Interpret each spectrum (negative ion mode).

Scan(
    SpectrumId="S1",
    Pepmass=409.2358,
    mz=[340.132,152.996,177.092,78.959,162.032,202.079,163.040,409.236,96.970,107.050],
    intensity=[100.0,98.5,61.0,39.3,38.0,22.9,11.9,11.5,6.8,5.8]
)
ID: Composition C19H38O7P-; not identified further. This scan alone may not settle the call. Confidence 0.96.
Peak assignments: 409.236: precursor; 177.092: C11H13O2-; 163.040: C9H7O3-; 162.032: C9H6O3-•; 152.996: C3H6O5P-; 107.050: C7H7O-; 96.970: H2O4P-; 78.959: O3P-

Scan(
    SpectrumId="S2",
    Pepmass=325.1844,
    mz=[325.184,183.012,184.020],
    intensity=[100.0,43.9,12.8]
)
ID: [M-H]- of C18H30O3S; a weak lead is 4-dodecan-4-ylbenzenesulfonic acid, CCCCCCCCC(CCC)c1ccc(S(=O)(=O)O)cc1 or something close to it. Confidence 0.51.
Chance of each structure for C18H30O3S [M-H]-: 4-dodecan-2-ylbenzenesulfonic acid, CCCCCCCCCCC(C)c1ccc(S(=O)(=O)O)cc1, p=18%; 4-dodecan-3-ylbenzenesulfonic acid, CCCCCCCCCC(CC)c1ccc(S(=O)(=O)O)cc1, p=12%; 4-dodecan-4-ylbenzenesulfonic acid, CCCCCCCCC(CCC)c1ccc(S(=O)(=O)O)cc1, p=5%; 4-dodecan-5-ylbenzenesulfonic acid, CCCCCCCC(CCCC)c1ccc(S(=O)(=O)O)cc1, p=3%; something else, p=62%
Peak assignments: 325.184: precursor; 184.020: C8H8O3S-•; 183.012: C8H7O3S-

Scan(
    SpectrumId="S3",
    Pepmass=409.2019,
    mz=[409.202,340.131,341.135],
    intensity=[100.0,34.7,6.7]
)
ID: C25H29O5-; most likely C25H30O5 as [M-H]-. No structure assigned. This scan alone may not settle the call. Confidence 0.91.
Peak assignments: 409.202: precursor; 340.131: C20H20O5-•

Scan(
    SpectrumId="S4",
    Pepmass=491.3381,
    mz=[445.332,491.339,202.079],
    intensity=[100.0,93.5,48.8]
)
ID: Composition C29H47O6-; not identified further. Confidence 0.98.
Peak assignments: 491.339: precursor; 445.332: C28H45O4-

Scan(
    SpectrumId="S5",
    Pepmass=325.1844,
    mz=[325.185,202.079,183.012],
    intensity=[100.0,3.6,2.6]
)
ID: Tentative composition C18H29O3S-.

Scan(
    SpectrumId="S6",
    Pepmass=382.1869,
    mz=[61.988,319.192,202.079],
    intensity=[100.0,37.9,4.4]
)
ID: Tentative composition C19H28NO7-. Confidence 0.89.

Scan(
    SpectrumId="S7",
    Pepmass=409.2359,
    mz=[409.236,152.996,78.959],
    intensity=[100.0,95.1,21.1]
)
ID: Probably LPA 16:0, C19H39O7P, as [M-H]-. Confidence 0.73.
Peak assignments: 409.236: precursor; 152.996: C3H6O5P-; 78.959: O3P-

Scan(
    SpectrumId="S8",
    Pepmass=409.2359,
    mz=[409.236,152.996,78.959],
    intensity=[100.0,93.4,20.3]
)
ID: Probably LPA 16:0, C19H39O7P, as [M-H]-. Confidence 0.73.
Peak assignments: 409.236: precursor; 152.996: C3H6O5P-; 78.959: O3P-

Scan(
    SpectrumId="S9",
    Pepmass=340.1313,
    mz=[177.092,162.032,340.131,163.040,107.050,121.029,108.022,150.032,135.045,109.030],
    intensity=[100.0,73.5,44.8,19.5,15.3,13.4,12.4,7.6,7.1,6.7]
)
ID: Candidate ion formulas, none certain: C16H23NO5P- (100% of fragment height). The first would be C16H24NO5P as [M-H]-. Assuming C16H23NO5P-: fragment formulas: 177.092 C11H13O2-, 162.032 C5H9NO3P-, 150.032 C4H9NO3P-, 135.045 C8H7O2-, 121.029 C7H5O2-, 109.030 C6H5O2-, 107.050 C7H7O-.

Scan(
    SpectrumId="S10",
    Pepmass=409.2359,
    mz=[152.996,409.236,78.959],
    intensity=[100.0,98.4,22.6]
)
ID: Probably LPA 16:0, C19H39O7P, as [M-H]-. Confidence 0.73.
Peak assignments: 409.236: precursor; 152.996: C3H6O5P-; 78.959: O3P-

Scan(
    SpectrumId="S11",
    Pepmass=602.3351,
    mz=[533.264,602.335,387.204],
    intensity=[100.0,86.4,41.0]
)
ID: C34H44N5O5-; most likely C34H45N5O5 as [M-H]-. No structure assigned. This scan alone may not settle the call. Confidence 0.75.
Chance of each structure for C34H45N5O5 [M-H]-: Nidulanin A, C=CC(C)(C)Nc1ccccc1C(=O)CC1NC(=O)C(C(C)C)NC(=O)C(C(C)C)NC(=O)C(Cc2ccccc2)NC1=O, p=25%; something else, p=75%
Peak assignments: 602.335: precursor; 533.264: C29H35N5O5-•; 387.204: C20H27N4O4-

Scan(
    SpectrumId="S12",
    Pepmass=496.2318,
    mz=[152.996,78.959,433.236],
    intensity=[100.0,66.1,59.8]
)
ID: C21H39NO10P-; most likely C21H40NO10P as [M-H]-. No structure assigned. Confidence 0.76.
Peak assignments: 152.996: C3H6O5P-; 78.959: O3P-

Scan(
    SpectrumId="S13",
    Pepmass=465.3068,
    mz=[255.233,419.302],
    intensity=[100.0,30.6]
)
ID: Composition C23H45O9-; not identified further. Likely class: Fatty Acyls. Confidence 0.99.
Peak assignments: 419.302: C22H43O7-; 255.233: C16H31O2-

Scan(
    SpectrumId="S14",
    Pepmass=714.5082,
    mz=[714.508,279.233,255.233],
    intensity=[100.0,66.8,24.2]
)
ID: Probably PE 34:2, C39H74NO8P, as [M-H]-. Confidence 0.88.
Peak assignments: 714.508: precursor; 279.233: C18H31O2-; 255.233: C16H31O2-

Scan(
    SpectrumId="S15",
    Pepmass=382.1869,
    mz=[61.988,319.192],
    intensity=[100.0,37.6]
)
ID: Tentative composition C19H28NO7-. Confidence 0.89.

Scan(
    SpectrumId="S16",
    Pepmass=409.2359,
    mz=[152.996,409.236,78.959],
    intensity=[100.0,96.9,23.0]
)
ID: Probably LPA 16:0, C19H39O7P, as [M-H]-. Confidence 0.73.
Peak assignments: 409.236: precursor; 152.996: C3H6O5P-; 78.959: O3P-

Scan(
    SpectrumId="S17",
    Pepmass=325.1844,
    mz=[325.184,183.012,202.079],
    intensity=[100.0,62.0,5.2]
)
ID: C18H29O3S-; most likely C18H30O3S as [M-H]-. No structure assigned. This scan alone may not settle the call. Confidence 0.93.
Chance of each structure for C18H30O3S [M-H]-: 4-dodecan-2-ylbenzenesulfonic acid, CCCCCCCCCCC(C)c1ccc(S(=O)(=O)O)cc1, p=16%; 4-dodecan-3-ylbenzenesulfonic acid, CCCCCCCCCC(CC)c1ccc(S(=O)(=O)O)cc1, p=11%; 4-dodecan-4-ylbenzenesulfonic acid, CCCCCCCCC(CCC)c1ccc(S(=O)(=O)O)cc1, p=5%; 4-dodecan-5-ylbenzenesulfonic acid, CCCCCCCC(CCCC)c1ccc(S(=O)(=O)O)cc1, p=3%; something else, p=65%
Peak assignments: 325.184: precursor; 183.012: C8H7O3S-

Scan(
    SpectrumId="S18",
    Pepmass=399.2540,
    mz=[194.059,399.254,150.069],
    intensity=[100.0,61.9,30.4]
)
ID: C25H35O4-; most likely C25H36O4 as [M-H]-. No structure assigned. Confidence 0.99.
Chance of each structure for C25H36O4 [M-H]-: CC(C)=CCCC(C)=CCCC(C)=CCC1(C)C(=O)C(C)=C(O)C(C(=O)O)=C1C, p=10%; COc1cc(CCC(=O)O)ccc1OCC=C(C)CCC=C(C)CCC=C(C)C, p=5%; something else, p=85%
Peak assignments: 399.254: precursor; 194.059: C10H10O4-•; 150.069: C9H10O2-•

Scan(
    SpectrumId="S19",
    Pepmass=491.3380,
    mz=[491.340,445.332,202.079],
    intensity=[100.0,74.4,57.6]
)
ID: Composition C29H47O6-; not identified further. Confidence 0.98.
Peak assignments: 491.340: precursor; 445.332: C28H45O4-

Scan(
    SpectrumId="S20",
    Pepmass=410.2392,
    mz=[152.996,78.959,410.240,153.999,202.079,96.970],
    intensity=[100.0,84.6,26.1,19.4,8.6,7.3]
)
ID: A weak lead: LPA 16:0, C19H39O7P, [M-H]-. What was isolated is the M+1 isotope of that ion. Confidence 0.69.

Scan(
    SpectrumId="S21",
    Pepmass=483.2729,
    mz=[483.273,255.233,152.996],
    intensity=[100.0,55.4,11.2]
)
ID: A weak lead: LPG 16:0, C22H45O9P, [M-H]-. Confidence 0.65.
Peak assignments: 483.273: precursor; 255.233: C16H31O2-; 152.996: C3H6O5P-

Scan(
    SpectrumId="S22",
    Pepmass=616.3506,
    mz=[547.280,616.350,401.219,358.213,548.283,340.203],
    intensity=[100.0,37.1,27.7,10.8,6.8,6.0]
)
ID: No annotation.

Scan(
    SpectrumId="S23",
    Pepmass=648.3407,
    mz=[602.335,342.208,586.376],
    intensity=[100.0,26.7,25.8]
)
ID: Tentative composition C35H46N5O7-. This ion alone may not settle the call. Confidence 0.79.
Peak assignments: 602.335: C34H44N5O5-; 342.208: C21H28NO3-

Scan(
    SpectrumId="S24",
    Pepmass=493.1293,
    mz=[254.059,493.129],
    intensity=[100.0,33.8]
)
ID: [M-H]- of C30H22O7; a weak lead is Palmidin C, Cc1cc(O)c2c(c1)C(C1c3cc(C)cc(O)c3C(=O)c3c(O)cc(O)cc31)c1cccc(O)c1C2=O or something close to it. Confidence 0.51.
Chance of each structure for C30H22O7 [M-H]-: Palmidin C, Cc1cc(O)c2c(c1)C(C1c3cc(C)cc(O)c3C(=O)c3c(O)cc(O)cc31)c1cccc(O)c1C2=O, p=39%; something else, p=61%
Peak assignments: 493.129: precursor; 254.059: C15H10O4-•

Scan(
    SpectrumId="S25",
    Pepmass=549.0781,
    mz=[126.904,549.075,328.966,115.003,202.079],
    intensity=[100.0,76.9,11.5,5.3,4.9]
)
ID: Reads as inorganic or metal-containing ion. Confidence 0.80.

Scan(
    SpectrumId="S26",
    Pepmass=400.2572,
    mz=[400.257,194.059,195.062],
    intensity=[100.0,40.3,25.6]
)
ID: C25H35O4-; most likely C25H36O4 as [M-H]-. No structure assigned. What was isolated is the M+1 isotope of that ion. Confidence 0.90.

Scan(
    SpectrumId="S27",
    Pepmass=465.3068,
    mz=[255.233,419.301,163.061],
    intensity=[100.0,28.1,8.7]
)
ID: Composition C23H45O9-; not identified further. Confidence 0.99.
Peak assignments: 419.301: C22H43O7-; 255.233: C16H31O2-; 163.061: C6H11O5-

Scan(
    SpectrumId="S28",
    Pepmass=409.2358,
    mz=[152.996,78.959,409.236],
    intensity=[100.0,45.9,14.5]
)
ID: Probably LPA 16:0, C19H39O7P, as [M-H]-. Confidence 0.73.
Peak assignments: 409.236: precursor; 152.996: C3H6O5P-; 78.959: O3P-

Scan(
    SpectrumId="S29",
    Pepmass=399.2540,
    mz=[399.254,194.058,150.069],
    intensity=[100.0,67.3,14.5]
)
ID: C25H35O4-; most likely C25H36O4 as [M-H]-. No structure assigned. Confidence 0.99.
Chance of each structure for C25H36O4 [M-H]-: CC(C)=CCCC(C)=CCCC(C)=CCC1(C)C(=O)C(C)=C(O)C(C(=O)O)=C1C, p=10%; COc1cc(CCC(=O)O)ccc1OCC=C(C)CCC=C(C)CCC=C(C)C, p=5%; something else, p=85%
Peak assignments: 399.254: precursor; 194.058: C10H10O4-•; 150.069: C9H10O2-•

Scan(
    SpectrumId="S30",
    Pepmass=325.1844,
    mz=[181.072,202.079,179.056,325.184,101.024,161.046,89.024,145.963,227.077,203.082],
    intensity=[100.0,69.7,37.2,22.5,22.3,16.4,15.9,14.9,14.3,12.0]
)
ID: Tentative composition C18H29O3S-. This scan alone may not settle the call. Some main peaks are unassigned, so the spectrum may be mixed.

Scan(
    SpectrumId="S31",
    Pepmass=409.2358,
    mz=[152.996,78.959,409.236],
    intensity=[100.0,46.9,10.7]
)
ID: Probably LPA 16:0, C19H39O7P, as [M-H]-. Confidence 0.73.
Peak assignments: 409.236: precursor; 152.996: C3H6O5P-; 78.959: O3P-

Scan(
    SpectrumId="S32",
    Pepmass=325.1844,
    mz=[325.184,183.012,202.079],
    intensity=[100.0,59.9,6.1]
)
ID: C18H29O3S-; most likely C18H30O3S as [M-H]-. No structure assigned. Likely class: Benzene and substituted derivatives. This scan alone may not settle the call. Confidence 0.93.
Chance of each structure for C18H30O3S [M-H]-: 4-dodecan-2-ylbenzenesulfonic acid, CCCCCCCCCCC(C)c1ccc(S(=O)(=O)O)cc1, p=16%; 4-dodecan-3-ylbenzenesulfonic acid, CCCCCCCCCC(CC)c1ccc(S(=O)(=O)O)cc1, p=11%; 4-dodecan-4-ylbenzenesulfonic acid, CCCCCCCCC(CCC)c1ccc(S(=O)(=O)O)cc1, p=5%; 4-dodecan-5-ylbenzenesulfonic acid, CCCCCCCC(CCCC)c1ccc(S(=O)(=O)O)cc1, p=3%; something else, p=65%
Peak assignments: 325.184: precursor; 183.012: C8H7O3S-

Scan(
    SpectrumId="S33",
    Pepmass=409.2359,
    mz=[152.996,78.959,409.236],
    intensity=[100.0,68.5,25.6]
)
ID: Probably LPA 16:0, C19H39O7P, as [M-H]-. Confidence 0.84.
Peak assignments: 409.236: precursor; 152.996: C3H6O5P-; 78.959: O3P-

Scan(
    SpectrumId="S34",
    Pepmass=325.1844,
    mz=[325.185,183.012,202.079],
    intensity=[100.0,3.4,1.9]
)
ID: [M-H]- of C18H30O3S; a weak lead is 4-dodecan-3-ylbenzenesulfonic acid, CCCCCCCCCC(CC)c1ccc(S(=O)(=O)O)cc1 or something close to it. Confidence 0.51.
Chance of each structure for C18H30O3S [M-H]-: 4-dodecan-3-ylbenzenesulfonic acid, CCCCCCCCCC(CC)c1ccc(S(=O)(=O)O)cc1, p=10%; Dodecylbenzenesulfonic acid, CCCCCCCCCCCCc1ccc(S(=O)(=O)O)cc1, p=8%; 2-dodecylbenzenesulfonic acid, CCCCCCCCCCCCc1ccccc1S(=O)(=O)O, p=7%; 4-dodecan-4-ylbenzenesulfonic acid, CCCCCCCCC(CCC)c1ccc(S(=O)(=O)O)cc1, p=4%; 4-dodecan-6-ylbenzenesulfonic acid, CCCCCCC(CCCCC)c1ccc(S(=O)(=O)O)cc1, p=4%; something else, p=67%
Peak assignments: 325.185: precursor; 183.012: C8H7O3S-
